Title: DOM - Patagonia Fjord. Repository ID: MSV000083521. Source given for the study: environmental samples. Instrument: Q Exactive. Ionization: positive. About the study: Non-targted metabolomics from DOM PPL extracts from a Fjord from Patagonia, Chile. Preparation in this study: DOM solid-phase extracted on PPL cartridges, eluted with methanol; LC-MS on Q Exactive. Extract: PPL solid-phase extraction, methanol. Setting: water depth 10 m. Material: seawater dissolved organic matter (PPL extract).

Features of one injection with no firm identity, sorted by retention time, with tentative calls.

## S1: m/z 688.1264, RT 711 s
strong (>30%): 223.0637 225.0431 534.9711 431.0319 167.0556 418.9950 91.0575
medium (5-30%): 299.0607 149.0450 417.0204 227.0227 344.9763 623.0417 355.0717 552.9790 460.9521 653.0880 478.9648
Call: Reads as siloxane background ion.

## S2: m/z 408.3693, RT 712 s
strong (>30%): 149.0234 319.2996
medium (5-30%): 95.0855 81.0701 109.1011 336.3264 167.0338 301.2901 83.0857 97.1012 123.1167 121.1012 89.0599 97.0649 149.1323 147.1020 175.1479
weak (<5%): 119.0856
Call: Small ions: 149.1323 C11H17+, 147.1020 C7H15O3+, 123.1167 C9H15+, 109.1011 C8H13+, 97.1012 C7H13+, 97.0649 C6H9O+, 95.0855 C7H11+, 89.0599 C4H9O2+, 83.0857 C6H11+, 81.0701 C6H9+. Formula: undetermined. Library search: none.

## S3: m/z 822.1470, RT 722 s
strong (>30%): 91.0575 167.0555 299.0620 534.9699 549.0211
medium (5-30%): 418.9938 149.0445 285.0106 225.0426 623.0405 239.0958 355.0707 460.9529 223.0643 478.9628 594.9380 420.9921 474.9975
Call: Reads as siloxane background ion.

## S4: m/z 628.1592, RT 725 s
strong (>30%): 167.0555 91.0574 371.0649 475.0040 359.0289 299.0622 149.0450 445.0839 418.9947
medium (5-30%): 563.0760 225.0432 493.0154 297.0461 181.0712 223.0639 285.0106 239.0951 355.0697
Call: Reads as siloxane background ion.

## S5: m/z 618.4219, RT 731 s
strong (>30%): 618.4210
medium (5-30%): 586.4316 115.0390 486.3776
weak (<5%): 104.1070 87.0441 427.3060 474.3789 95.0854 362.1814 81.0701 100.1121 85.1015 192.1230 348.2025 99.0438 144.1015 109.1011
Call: Ranked ion formulas (unconfirmed): C32H60NO10+, score 0.70. Assuming C32H60NO10+: peaks explained: 486.3776 C27H52NO6+, 474.3789 C26H52NO6+, 427.3060 C24H43O6+, 362.1814 C16H28NO8+, 348.2025 C16H30NO7+, 192.1230 C8H18NO4+, 115.0390 C5H7O3+, 95.0854 C7H11+, 87.0441 C4H7O2+, 85.1015 C6H13+, 81.0701 C6H9+. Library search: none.

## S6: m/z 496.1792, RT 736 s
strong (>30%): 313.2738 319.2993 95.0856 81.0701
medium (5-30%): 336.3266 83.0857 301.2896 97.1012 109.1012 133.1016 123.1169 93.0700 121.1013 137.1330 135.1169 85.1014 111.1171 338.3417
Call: Small ions: 137.1330 C10H17+, 135.1169 C10H15+, 123.1169 C9H15+, 111.1171 C8H15+, 109.1012 C8H13+, 97.1012 C7H13+, 95.0856 C7H11+, 93.0700 C7H9+, 85.1014 C6H13+, 83.0857 C6H11+, 81.0701 C6H9+. Formula: undetermined. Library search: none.

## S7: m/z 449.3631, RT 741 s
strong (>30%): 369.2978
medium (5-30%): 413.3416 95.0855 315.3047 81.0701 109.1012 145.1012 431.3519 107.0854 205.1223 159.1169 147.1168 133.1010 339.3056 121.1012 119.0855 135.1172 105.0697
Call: The ion is C28H49O4+.

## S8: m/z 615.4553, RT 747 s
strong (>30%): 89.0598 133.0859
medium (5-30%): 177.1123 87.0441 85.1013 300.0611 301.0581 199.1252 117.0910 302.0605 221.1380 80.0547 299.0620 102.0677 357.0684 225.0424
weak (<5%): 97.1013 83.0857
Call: Small ions: 117.0910 C6H13O2+, 89.0598 C4H9O2+, 87.0441 C4H7O2+, 85.1013 C6H13+. Commonly read as 89.0598 (polyethylene glycol unit), though other structures fit. Formula: undetermined. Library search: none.

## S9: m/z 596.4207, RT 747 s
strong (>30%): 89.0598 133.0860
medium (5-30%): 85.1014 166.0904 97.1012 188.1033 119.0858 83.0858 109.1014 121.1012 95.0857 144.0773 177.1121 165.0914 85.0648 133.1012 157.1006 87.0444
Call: Small ions: 165.0914 C10H13O2+, 144.0773 C5H10N3O2+, 119.0858 C9H11+, 109.1014 C8H13+, 97.1012 C7H13+, 95.0857 C7H11+, 89.0598 C4H9O2+, 87.0444 C4H7O2+, 85.1014 C6H13+, 85.0648 C5H9O+, 83.0858 C6H11+. Commonly read as 89.0598 (polyethylene glycol unit), though other structures fit. Formula: undetermined. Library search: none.

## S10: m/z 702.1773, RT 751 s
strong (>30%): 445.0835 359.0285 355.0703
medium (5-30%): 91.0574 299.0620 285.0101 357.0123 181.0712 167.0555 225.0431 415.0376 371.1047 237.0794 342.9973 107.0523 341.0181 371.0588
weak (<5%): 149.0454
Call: Reads as siloxane background ion.

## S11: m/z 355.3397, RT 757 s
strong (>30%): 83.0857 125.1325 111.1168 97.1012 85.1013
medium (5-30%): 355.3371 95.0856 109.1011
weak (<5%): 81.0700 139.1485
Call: Ion C23H47S+, likely [M+H]+ of C23H46S; structure open.
Annotated peaks: m/z 355.3371 C23H47S+ (precursor); m/z 125.1325 C9H17+; m/z 111.1168 C8H15+; m/z 109.1011 C8H13+; m/z 97.1012 C7H13+; m/z 95.0856 C7H11+; m/z 85.1013 C6H13+; m/z 83.0857 C6H11+; m/z 81.0700 C6H9+

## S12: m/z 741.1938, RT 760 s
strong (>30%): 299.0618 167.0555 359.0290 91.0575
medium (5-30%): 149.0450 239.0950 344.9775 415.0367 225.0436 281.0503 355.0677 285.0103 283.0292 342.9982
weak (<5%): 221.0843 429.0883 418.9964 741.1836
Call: Reads as siloxane background ion.

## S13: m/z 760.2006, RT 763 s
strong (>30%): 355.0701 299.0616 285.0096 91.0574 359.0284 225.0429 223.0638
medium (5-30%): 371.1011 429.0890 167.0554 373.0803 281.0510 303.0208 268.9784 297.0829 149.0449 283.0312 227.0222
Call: Reads as siloxane background ion.

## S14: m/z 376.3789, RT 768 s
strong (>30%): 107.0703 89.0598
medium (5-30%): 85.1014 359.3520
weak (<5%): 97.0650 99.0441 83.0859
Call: Tentatively 2-(2-octadecoxyethoxy)ethanol, CCCCCCCCCCCCCCCCCCOCCOCCO or a related isomer (C22H46O3, [M+NH4]+).
Annotated peaks: m/z 359.3520 C22H47O3+ (NH3 lost); m/z 107.0703 C4H11O3+; m/z 97.0650 C6H9O+; m/z 85.1014 C6H13+
Possible structures for C22H46O3 [M+NH4]+ (probability): 0.42 2-(2-octadecoxyethoxy)ethanol, CCCCCCCCCCCCCCCCCCOCCOCCO; 0.16 2-[2-(16-methylheptadecoxy)ethoxy]ethanol, CC(C)CCCCCCCCCCCCCCCOCCOCCO; 0.42 other

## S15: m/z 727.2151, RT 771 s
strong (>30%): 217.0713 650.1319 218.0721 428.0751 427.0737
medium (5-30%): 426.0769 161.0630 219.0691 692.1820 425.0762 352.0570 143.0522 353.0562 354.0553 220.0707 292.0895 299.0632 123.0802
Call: Ranked ion formulas (unconfirmed): C39H39N2O8S2+, score 0.09. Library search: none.

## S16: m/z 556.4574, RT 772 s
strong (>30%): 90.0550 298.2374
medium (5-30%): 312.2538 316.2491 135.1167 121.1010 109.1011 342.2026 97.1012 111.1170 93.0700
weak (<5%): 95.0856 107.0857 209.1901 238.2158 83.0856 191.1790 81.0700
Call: Ion C32H62NO6+, likely [M+H]+ of C32H61NO6; structure open.
Annotated peaks: m/z 316.2491 C17H34NO4+; m/z 312.2538 C18H34NO3+; m/z 298.2374 C17H32NO3+; m/z 238.2158 C15H28NO+; m/z 209.1901 C14H25O+; m/z 135.1167 C10H15+; m/z 111.1170 C8H15+; m/z 109.1011 C8H13+; m/z 107.0857 C8H11+; m/z 97.1012 C7H13+; m/z 95.0856 C7H11+; m/z 93.0700 C7H9+; m/z 90.0550 C3H8NO2+; m/z 83.0856 C6H11+

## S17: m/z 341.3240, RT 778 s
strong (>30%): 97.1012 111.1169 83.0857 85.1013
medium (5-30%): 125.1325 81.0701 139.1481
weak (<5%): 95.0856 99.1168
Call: Ion C22H45S+, likely [M+H]+ of C22H44S; structure open.
Annotated peaks: m/z 139.1481 C10H19+; m/z 125.1325 C9H17+; m/z 111.1169 C8H15+; m/z 97.1012 C7H13+; m/z 95.0856 C7H11+; m/z 85.1013 C6H13+; m/z 83.0857 C6H11+; m/z 81.0701 C6H9+

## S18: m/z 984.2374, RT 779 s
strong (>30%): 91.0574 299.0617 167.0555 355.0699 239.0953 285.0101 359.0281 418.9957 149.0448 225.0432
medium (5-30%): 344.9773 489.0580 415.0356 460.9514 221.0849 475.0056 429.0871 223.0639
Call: Reads as siloxane background ion.

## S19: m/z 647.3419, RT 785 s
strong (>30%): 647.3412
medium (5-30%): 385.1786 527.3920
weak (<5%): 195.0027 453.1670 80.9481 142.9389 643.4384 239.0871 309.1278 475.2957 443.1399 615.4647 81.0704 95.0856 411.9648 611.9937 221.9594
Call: Small ions: 95.0856 C7H11+, 81.0704 C6H9+. Formula: undetermined. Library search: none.

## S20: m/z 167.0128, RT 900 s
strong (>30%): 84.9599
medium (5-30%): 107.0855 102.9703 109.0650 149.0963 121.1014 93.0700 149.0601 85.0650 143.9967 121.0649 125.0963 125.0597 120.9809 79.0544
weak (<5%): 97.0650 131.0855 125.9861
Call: Reads as calcium adduct ion (CaC5H7N2O2+).
